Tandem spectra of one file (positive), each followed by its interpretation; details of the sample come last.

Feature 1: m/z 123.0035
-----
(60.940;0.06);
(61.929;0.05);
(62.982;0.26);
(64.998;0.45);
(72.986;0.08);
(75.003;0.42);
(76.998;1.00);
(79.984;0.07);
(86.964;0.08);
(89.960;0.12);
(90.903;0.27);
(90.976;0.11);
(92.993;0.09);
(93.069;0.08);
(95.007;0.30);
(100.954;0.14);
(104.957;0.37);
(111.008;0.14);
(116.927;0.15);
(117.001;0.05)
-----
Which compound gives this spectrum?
Reads as inorganic or metal-containing ion. A better scan would help confirm this. Eluted at 3.3 min.

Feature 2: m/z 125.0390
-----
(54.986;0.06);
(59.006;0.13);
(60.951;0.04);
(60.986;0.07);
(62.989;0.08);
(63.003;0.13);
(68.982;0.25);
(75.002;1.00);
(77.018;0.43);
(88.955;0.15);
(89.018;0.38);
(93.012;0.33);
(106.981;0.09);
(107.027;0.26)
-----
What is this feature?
Probably not a sample metabolite as such: aluminium adduct ion, AlC2H10O4+. Eluted at 3.2 min.

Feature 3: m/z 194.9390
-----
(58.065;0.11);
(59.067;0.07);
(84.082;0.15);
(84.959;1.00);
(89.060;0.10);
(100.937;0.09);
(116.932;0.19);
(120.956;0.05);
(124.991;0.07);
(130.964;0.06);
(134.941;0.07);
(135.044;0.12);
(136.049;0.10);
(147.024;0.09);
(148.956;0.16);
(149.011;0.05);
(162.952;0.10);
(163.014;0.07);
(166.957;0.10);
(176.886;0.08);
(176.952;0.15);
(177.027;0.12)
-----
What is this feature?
Unknown. Eluted at 3.5 min.

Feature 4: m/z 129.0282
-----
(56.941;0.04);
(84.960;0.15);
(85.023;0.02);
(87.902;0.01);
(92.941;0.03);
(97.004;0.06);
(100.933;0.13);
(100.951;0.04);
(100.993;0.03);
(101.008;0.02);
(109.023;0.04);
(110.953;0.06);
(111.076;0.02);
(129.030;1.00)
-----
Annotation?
Reads as inorganic or metal-containing ion. Eluted at 3.3 min.

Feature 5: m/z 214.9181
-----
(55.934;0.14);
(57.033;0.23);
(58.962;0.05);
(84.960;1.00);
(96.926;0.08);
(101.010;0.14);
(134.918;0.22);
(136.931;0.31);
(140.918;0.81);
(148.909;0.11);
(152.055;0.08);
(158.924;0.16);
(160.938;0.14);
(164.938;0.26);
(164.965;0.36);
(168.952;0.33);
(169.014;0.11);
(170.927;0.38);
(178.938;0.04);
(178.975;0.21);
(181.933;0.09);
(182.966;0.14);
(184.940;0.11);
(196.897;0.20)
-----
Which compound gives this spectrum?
Reads as inorganic or metal-containing ion. Eluted at 3.3 min.

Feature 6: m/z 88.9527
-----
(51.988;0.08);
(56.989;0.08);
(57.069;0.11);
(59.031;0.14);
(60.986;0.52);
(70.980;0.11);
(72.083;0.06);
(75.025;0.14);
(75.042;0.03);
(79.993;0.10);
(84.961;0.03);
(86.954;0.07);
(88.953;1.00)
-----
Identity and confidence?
Reads as inorganic or metal-containing ion. A better scan would help confirm this. Eluted at 3.2 min.

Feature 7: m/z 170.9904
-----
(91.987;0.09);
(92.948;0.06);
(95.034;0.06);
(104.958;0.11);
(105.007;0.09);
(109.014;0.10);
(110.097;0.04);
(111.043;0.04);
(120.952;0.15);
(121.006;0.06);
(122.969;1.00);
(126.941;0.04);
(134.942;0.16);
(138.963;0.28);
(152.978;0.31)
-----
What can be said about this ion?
Reads as inorganic or metal-containing ion. Eluted at 3.6 min.

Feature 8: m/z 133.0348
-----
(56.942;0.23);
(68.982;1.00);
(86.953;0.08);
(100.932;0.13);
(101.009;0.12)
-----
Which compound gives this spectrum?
Probably not a sample metabolite as such: magnesium adduct ion, MgC3H9O4+. Eluted at 3.2 min.

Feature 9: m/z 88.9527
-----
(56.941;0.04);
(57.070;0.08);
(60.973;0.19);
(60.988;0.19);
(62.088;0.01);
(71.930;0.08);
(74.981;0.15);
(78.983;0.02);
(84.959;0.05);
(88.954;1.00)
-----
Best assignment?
Reads as inorganic or metal-containing ion. Eluted at 3.8 min.

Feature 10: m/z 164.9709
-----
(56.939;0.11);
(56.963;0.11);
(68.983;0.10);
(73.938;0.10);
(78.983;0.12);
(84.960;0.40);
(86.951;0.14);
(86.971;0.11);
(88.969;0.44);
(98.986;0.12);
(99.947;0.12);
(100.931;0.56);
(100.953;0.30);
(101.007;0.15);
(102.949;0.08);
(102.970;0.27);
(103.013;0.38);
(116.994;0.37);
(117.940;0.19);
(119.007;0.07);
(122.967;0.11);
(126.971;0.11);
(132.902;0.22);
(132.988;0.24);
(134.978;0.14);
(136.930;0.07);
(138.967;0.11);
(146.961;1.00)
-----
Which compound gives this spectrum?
Reads as inorganic or metal-containing ion. Eluted at 3.3 min.

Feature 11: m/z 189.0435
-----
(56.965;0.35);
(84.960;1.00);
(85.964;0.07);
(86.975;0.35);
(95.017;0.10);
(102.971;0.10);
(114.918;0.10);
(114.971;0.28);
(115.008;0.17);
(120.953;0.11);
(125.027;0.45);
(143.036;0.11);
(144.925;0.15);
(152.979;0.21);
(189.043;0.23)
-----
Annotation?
Probably not a sample metabolite as such: calcium adduct ion, CaC6H13O4+. Eluted at 3.7 min.

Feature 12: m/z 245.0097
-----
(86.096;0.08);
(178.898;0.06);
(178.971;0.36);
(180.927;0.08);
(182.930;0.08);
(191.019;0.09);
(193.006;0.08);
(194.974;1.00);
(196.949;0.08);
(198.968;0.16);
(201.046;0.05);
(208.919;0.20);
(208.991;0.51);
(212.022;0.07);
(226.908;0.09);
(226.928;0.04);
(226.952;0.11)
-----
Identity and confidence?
Neutral losses: C2H6O to 198.968. Eluted at 3.2 min.

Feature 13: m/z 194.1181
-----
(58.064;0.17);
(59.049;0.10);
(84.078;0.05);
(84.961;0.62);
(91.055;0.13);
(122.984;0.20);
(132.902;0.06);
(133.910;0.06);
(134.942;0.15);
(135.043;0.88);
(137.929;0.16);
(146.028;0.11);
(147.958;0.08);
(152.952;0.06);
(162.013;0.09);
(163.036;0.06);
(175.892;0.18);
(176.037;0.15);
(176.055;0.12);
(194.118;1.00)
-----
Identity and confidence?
C11H16NO2+; most likely C11H15NO2 as [M+H]+. No structure assigned. Eluted at 3.6 min.

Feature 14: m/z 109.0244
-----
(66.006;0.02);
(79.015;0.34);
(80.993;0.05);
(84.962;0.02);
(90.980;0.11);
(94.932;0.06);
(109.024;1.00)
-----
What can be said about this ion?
Neutral losses: C2H4 to 80.993, CH2O to 79.015. Eluted at 3.4 min.

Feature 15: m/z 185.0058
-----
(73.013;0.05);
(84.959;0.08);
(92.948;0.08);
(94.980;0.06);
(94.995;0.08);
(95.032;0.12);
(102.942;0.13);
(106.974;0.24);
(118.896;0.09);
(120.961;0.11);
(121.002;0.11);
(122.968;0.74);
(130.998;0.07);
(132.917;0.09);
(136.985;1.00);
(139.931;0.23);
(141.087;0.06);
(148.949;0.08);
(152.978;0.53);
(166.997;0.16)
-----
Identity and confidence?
Reads as inorganic or metal-containing ion. Eluted at 3.7 min.

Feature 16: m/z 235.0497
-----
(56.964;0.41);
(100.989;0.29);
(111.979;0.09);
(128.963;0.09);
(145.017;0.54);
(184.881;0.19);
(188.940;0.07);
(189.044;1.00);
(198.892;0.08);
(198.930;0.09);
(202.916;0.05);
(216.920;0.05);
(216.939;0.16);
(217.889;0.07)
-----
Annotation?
Probably not a sample metabolite as such: calcium adduct ion, CaC7H15O6+. Eluted at 3.6 min.

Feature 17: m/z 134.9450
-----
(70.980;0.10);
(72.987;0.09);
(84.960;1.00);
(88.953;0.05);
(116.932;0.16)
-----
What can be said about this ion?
Reads as inorganic or metal-containing ion. Eluted at 3.7 min.

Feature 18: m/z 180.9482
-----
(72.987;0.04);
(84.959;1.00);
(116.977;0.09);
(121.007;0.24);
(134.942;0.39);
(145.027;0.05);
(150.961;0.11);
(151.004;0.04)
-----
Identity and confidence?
Reads as inorganic or metal-containing ion. Eluted at 3.6 min.

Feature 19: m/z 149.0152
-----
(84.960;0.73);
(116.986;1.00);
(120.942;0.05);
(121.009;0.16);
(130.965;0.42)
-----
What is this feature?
Reads as inorganic or metal-containing ion. Eluted at 3.2 min.

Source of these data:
Instrument: 6545 Q-TOF LC/MS
Run type: blank
Study: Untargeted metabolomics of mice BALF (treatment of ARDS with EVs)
